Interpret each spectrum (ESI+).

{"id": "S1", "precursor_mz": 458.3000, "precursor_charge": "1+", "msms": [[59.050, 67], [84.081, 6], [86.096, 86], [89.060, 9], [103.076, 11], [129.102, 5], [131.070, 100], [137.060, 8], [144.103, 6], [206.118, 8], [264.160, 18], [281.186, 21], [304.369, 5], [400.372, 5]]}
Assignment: Small ions: 144.103 C7H14NO2+, 131.070 C6H11O3+, 129.102 C6H13N2O+, 103.076 C5H11O2+, 89.060 C4H9O2+, 86.096 C5H12N+, 84.081 C5H10N+, 59.050 C3H7O+. Often a marker: 86.096 (leucine or isoleucine immonium); isomers are possible. Ranked ion formulas (unconfirmed): C26H40N3O4+ (score 0.25, explains 88%). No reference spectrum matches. It comes off at 3.5 min.

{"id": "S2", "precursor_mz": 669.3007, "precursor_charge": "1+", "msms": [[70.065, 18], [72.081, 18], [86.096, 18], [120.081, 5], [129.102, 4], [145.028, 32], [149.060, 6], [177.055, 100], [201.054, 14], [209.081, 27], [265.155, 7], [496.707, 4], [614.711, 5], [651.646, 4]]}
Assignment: Ion formula probably C35H45N2O11+. This scan alone may not settle the call. It comes off at 3.5 min.
Annotated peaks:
  265.155: C14H21N2O3+
  209.081: C11H13O4+
  201.054: C12H9O3+
  177.055: C10H9O3+
  149.060: C9H9O2+
  145.028: C9H5O2+
  129.102: C6H13N2O+
  120.081: C8H10N+
  86.096: C5H12N+
  72.081: C4H10N+
  70.065: C4H8N+

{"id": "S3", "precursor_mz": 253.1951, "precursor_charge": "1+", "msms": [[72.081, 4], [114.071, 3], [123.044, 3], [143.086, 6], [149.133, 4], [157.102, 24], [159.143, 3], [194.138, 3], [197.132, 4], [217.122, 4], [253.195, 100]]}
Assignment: Ion formula probably C19H25+. It comes off at 3.5 min.
Annotated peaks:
  253.195: C19H25+ precursor
  197.132: C15H17+ loss of C4H8
  157.102: C12H13+ loss of C7H12
  149.133: C11H17+ loss of C8H8
  143.086: C11H11+ loss of C8H14

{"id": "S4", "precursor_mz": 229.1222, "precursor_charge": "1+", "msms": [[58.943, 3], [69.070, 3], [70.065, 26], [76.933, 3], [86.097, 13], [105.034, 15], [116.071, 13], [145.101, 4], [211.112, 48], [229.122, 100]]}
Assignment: Neutral losses: H2O to 211.112. Small ions: 145.101 C11H13+, 86.097 C5H12N+, 70.065 C4H8N+, 69.070 C5H9+. Often a marker: 86.097 (leucine or isoleucine immonium), 70.065 (proline immonium); isomers are possible. Formula: undetermined. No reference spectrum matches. It comes off at 3.5 min.

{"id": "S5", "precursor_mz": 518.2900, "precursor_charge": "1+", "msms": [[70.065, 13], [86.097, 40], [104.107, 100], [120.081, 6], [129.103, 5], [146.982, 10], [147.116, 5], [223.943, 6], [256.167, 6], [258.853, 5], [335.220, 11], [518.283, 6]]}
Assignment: Small ions: 129.103 C6H13N2O+, 120.081 C8H10N+, 104.107 C5H14NO+, 86.097 C5H12N+, 70.065 C4H8N+. Often a marker: 104.107 (choline), 86.097 (leucine or isoleucine immonium); isomers are possible. Formula: undetermined. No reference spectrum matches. It comes off at 3.6 min.

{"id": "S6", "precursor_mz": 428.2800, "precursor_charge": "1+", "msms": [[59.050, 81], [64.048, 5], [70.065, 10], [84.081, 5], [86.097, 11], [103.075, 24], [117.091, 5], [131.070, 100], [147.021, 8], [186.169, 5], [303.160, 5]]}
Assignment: Ranked ion formulas (unconfirmed): C26H38NO4+ (score 0.64, explains 84%). If right, neutral C26H37NO4, [M+H]+. Assuming C26H38NO4+: peaks explained: 303.160 C18H23O4+, 131.070 C6H11O3+, 117.091 C6H13O2+, 103.075 C5H11O2+, 86.097 C5H12N+, 84.081 C5H10N+, 70.065 C4H8N+, 59.050 C3H7O+. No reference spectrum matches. It comes off at 3.6 min.

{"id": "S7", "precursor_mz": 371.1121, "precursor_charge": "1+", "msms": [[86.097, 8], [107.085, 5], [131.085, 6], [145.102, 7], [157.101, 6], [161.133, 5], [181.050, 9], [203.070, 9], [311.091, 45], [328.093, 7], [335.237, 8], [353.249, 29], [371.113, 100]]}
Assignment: Neutral losses: C2H4O2 to 311.091. Small ions: 161.133 C12H17+, 157.101 C12H13+, 145.102 C11H13+, 131.085 C10H11+, 107.085 C8H11+, 86.097 C5H12N+. Often a marker: 86.097 (leucine or isoleucine immonium); isomers are possible. Formula: undetermined. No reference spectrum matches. It comes off at 3.7 min.

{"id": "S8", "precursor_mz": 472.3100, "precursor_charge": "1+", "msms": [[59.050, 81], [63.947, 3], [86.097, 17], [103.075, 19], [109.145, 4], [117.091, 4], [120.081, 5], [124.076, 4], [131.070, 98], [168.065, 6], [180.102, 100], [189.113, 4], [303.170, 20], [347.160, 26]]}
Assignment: Small ions: 168.065 C8H10NO3+, 131.070 C6H11O3+, 103.075 C5H11O2+, 86.097 C5H12N+, 59.050 C3H7O+. Often a marker: 86.097 (leucine or isoleucine immonium); isomers are possible. Ranked ion formulas (unconfirmed): C21H46NO10+ (score 0.31, explains 76%). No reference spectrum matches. It comes off at 3.7 min.

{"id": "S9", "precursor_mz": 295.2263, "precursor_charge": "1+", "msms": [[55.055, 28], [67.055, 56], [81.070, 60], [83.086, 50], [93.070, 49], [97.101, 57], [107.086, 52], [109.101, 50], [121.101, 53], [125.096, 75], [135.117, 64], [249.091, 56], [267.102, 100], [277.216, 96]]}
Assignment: Ion formula C18H31O3+; adduct and structure open. It comes off at 3.7 min.
Annotated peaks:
  277.216: C18H29O2+ loss of H2O
  135.117: C10H15+ loss of C8H16O3
  125.096: C8H13O+ loss of C10H18O2
  121.101: C9H13+ loss of C9H18O3
  109.101: C8H13+ loss of C10H18O3
  107.086: C8H11+ loss of C10H20O3
  97.101: C7H13+ loss of C11H18O3
  93.070: C7H9+
  83.086: C6H11+
  81.070: C6H9+
  67.055: C5H7+
  55.055: C4H7+

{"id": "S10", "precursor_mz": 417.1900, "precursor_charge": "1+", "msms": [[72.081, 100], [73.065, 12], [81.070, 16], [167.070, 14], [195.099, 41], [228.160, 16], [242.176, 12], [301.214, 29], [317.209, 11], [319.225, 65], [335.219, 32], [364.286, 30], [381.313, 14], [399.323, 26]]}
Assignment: Small ions: 81.070 C6H9+, 73.065 C4H9O+, 72.081 C4H10N+. Formula: undetermined. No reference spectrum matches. It comes off at 3.7 min.

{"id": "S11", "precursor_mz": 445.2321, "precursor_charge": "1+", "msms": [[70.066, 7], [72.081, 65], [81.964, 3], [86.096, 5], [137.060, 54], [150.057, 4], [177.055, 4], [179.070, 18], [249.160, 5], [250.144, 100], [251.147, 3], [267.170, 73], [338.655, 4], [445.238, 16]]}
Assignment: Tentatively JBIR-94, COc1cc(CCC(=O)NCCCCNC(=O)CCc2ccc(O)c(OC)c2)ccc1O (C24H32N2O6, [M+H]+). Class: Phenols. It comes off at 3.8 min.
Ranked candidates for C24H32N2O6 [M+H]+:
  JBIR-94, COc1cc(CCC(=O)NCCCCNC(=O)CCc2ccc(O)c(OC)c2)ccc1O, p=0.69
  other, p=0.31
Annotated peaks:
  445.238: C24H33N2O6+ precursor
  267.170: C14H23N2O3+ loss of C10H10O3
  250.144: C14H20NO3+ loss of C10H13NO3
  249.160: C14H21N2O2+ loss of C10H12O4
  179.070: C10H11O3+
  137.060: C8H9O2+
  86.096: C5H12N+
  72.081: C4H10N+
  70.066: C4H8N+

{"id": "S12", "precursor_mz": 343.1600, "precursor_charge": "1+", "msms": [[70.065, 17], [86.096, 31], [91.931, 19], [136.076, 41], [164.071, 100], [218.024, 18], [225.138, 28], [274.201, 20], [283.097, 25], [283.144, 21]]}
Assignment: Small ions: 136.076 C8H10NO+, 86.096 C5H12N+, 70.065 C4H8N+. Often a marker: 136.076 (tyrosine immonium), 86.096 (leucine or isoleucine immonium), 70.065 (proline immonium); isomers are possible. Formula: undetermined. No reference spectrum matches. It comes off at 3.8 min.

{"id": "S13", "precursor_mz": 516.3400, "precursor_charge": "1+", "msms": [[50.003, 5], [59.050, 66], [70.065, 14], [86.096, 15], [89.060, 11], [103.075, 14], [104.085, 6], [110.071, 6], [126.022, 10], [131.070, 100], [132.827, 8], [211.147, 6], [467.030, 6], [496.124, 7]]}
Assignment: Small ions: 131.070 C6H11O3+, 110.071 C5H8N3+, 103.075 C5H11O2+, 89.060 C4H9O2+, 86.096 C5H12N+, 70.065 C4H8N+, 59.050 C3H7O+. Formula: undetermined. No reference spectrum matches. It comes off at 3.8 min.

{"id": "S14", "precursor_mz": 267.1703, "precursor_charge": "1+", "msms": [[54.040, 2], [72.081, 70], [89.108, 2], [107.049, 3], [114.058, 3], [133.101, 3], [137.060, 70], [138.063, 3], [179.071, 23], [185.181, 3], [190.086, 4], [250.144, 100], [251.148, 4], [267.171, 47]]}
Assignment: Tentatively COc1cc(CCC(=O)NCCCCN)ccc1O or a related isomer (C14H22N2O3, [M+H]+). Class: Phenols. It comes off at 3.9 min.
Ranked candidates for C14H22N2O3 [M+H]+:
  COc1cc(CCC(=O)NCCCCN)ccc1O, p=0.45
  other, p=0.55
Annotated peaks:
  267.171: C14H23N2O3+ precursor
  250.144: C14H20NO3+ loss of NH3
  179.071: C10H11O3+ loss of C4H12N2
  137.060: C8H9O2+ loss of C6H14N2O
  72.081: C4H10N+ loss of C10H13NO3

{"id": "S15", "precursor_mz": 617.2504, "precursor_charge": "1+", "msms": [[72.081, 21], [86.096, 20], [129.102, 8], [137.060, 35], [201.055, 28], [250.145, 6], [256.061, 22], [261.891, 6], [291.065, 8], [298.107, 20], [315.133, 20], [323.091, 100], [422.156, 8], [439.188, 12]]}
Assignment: Small ions: 129.102 C6H13N2O+, 86.096 C5H12N+, 72.081 C4H10N+. Often a marker: 86.096 (leucine or isoleucine immonium); isomers are possible. Formula: undetermined. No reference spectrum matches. It comes off at 3.9 min.

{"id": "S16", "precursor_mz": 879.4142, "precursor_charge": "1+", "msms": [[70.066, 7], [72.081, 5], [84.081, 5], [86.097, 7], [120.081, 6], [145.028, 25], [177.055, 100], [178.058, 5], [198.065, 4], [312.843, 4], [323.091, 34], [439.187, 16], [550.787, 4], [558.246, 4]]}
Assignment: Small ions: 120.081 C8H10N+, 86.097 C5H12N+, 84.081 C5H10N+, 72.081 C4H10N+, 70.066 C4H8N+. Formula: undetermined. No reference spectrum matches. It comes off at 4.0 min.

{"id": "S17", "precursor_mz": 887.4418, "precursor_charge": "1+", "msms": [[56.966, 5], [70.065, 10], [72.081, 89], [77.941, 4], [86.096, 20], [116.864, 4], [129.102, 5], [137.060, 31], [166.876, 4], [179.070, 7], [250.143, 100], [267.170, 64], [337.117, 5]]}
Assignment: Small ions: 86.096 C5H12N+, 72.081 C4H10N+, 70.065 C4H8N+. Often a marker: 86.096 (leucine or isoleucine immonium); isomers are possible. Formula: undetermined. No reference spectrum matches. It comes off at 4.0 min.

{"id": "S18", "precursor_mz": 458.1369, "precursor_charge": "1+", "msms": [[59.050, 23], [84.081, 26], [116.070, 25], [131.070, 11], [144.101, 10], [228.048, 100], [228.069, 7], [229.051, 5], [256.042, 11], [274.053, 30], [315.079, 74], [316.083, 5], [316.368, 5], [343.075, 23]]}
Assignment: Ranked ion formulas (unconfirmed): C22H24N3O6S+ (score 0.67, explains 94%). If right, neutral C22H23N3O6S, [M+H]+. Assuming C22H24N3O6S+: fragment formulas: 343.075 C17H15N2O4S+, 315.079 C16H15N2O3S+, 274.053 C14H12NO3S+, 256.042 C14H10NO2S+, 228.069 C10H14NO3S+, 228.048 C13H10NOS+, 144.101 C7H14NO2+, 131.070 C6H11O3+, 116.070 C5H10NO2+, 84.081 C5H10N+, 59.050 C3H7O+. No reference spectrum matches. It comes off at 4.1 min.

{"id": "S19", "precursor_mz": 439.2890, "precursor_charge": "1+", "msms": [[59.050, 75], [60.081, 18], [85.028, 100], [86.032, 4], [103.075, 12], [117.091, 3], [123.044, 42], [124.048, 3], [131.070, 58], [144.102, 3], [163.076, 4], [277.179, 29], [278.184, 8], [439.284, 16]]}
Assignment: Ion formula probably C21H43O9+. This scan alone may not settle the call. It comes off at 4.2 min.
Ranked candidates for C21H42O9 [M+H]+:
  CC(O)COC(C)COC(C)COC(C)COC(C)COC(C)COC(C)C(=O)O (in silico), p=0.11
  CC(O)COC(C)COC(C)COC(C)COC(C)COC(C)COCCC(=O)O, p=0.07
  other, p=0.82
Annotated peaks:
  163.076: C10H11O2+
  131.070: C6H11O3+
  123.044: C7H7O2+
  103.075: C5H11O2+
  85.028: C4H5O2+
  59.050: C3H7O+

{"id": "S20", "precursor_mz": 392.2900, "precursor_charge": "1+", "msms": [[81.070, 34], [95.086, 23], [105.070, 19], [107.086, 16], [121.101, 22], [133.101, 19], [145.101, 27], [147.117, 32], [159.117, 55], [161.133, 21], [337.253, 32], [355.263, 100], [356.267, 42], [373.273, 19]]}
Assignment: Small ions: 161.133 C12H17+, 159.117 C12H15+, 147.117 C11H15+, 145.101 C11H13+, 133.101 C10H13+, 121.101 C9H13+, 107.086 C8H11+, 105.070 C8H9+, 95.086 C7H11+, 81.070 C6H9+. Formula: undetermined. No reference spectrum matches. It comes off at 4.4 min.

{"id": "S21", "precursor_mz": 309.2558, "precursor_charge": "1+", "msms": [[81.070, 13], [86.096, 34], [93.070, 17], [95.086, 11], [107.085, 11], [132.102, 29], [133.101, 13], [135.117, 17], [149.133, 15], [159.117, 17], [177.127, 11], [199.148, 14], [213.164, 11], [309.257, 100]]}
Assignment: Small ions: 159.117 C12H15+, 149.133 C11H17+, 135.117 C10H15+, 133.101 C10H13+, 107.085 C8H11+, 95.086 C7H11+, 93.070 C7H9+, 86.096 C5H12N+, 81.070 C6H9+. Often a marker: 86.096 (leucine or isoleucine immonium); isomers are possible. Formula: undetermined. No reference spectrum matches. It comes off at 4.4 min.

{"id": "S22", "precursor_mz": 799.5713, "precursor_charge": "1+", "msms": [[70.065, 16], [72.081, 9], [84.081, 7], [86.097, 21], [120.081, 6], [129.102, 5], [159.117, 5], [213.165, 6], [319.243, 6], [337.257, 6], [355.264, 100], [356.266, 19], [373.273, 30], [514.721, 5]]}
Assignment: Small ions: 129.102 C6H13N2O+, 120.081 C8H10N+, 86.097 C5H12N+, 84.081 C5H10N+, 72.081 C4H10N+, 70.065 C4H8N+. Often a marker: 86.097 (leucine or isoleucine immonium), 70.065 (proline immonium); isomers are possible. Formula: undetermined. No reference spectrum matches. It comes off at 4.5 min.

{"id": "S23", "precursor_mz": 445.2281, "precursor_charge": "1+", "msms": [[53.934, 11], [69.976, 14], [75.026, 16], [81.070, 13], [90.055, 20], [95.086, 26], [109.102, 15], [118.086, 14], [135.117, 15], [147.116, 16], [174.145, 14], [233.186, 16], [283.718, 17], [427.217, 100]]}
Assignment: Ion formula probably C28H30FN2O2+. It comes off at 4.6 min.
Annotated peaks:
  427.217: C28H28FN2O+ loss of H2O
  147.116: C11H15+
  118.086: C5H12NO2+
  109.102: C8H13+
  95.086: C7H11+
  90.055: C3H8NO2+
  81.070: C6H9+

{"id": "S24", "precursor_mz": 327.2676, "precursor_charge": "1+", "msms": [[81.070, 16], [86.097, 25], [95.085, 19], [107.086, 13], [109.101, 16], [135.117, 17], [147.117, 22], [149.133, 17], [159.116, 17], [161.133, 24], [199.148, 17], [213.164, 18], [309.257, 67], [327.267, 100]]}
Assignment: Neutral losses: H2O to 309.257. Small ions: 161.133 C12H17+, 159.116 C12H15+, 149.133 C11H17+, 147.117 C11H15+, 135.117 C10H15+, 109.101 C8H13+, 107.086 C8H11+, 95.085 C7H11+, 86.097 C5H12N+, 81.070 C6H9+. Often a marker: 86.097 (leucine or isoleucine immonium); isomers are possible. Formula: undetermined. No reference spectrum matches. It comes off at 4.6 min.

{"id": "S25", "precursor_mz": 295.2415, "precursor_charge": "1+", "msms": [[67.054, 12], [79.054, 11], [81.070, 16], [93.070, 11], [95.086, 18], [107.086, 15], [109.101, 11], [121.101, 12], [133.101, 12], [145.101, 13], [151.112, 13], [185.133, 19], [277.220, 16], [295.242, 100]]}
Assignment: Ion formula probably C22H31+. It comes off at 4.6 min.
Annotated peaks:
  295.242: C22H31+ precursor
  185.133: C14H17+ loss of C8H14
  145.101: C11H13+ loss of C11H18
  133.101: C10H13+ loss of C12H18
  121.101: C9H13+ loss of C13H18
  109.101: C8H13+ loss of C14H18
  107.086: C8H11+ loss of C14H20
  95.086: C7H11+
  93.070: C7H9+
  81.070: C6H9+
  79.054: C6H7+
  67.054: C5H7+

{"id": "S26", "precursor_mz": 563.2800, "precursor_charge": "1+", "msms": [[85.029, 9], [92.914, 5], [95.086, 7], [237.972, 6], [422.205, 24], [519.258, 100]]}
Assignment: Small ions: 95.086 C7H11+, 85.029 C4H5O2+. Formula: undetermined. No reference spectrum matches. It comes off at 4.6 min.

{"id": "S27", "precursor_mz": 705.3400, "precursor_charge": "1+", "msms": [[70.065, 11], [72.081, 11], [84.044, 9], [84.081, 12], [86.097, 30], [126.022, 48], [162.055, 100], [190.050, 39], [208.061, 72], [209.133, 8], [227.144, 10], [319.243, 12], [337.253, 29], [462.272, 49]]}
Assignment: Small ions: 86.097 C5H12N+, 84.081 C5H10N+, 84.044 C4H6NO+, 72.081 C4H10N+, 70.065 C4H8N+. Often a marker: 86.097 (leucine or isoleucine immonium); isomers are possible. Formula: undetermined. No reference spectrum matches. It comes off at 4.7 min.

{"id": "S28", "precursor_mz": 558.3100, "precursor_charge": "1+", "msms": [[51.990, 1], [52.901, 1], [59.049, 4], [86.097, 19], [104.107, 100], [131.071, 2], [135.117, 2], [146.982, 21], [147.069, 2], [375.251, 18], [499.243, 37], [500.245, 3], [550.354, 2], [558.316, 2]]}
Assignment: Small ions: 104.107 C5H14NO+, 86.097 C5H12N+. Often a marker: 104.107 (choline), 86.097 (leucine or isoleucine immonium); isomers are possible. Formula: undetermined. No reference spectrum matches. It comes off at 4.9 min.

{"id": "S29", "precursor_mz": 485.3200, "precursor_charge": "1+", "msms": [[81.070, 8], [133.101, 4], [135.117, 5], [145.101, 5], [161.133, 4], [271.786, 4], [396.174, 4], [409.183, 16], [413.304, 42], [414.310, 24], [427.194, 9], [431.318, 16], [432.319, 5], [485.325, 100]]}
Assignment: Small ions: 161.133 C12H17+, 145.101 C11H13+, 135.117 C10H15+, 133.101 C10H13+, 81.070 C6H9+. Formula: undetermined. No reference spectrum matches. It comes off at 4.9 min.

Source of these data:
Species: Mus musculus
Instrument: Q Exactive
Preparation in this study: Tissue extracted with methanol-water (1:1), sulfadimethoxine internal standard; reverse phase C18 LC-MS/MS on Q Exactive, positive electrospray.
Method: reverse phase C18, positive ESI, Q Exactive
Extract: methanol-water (1:1)
Project: ABX 3D Mouse Plates 1-16
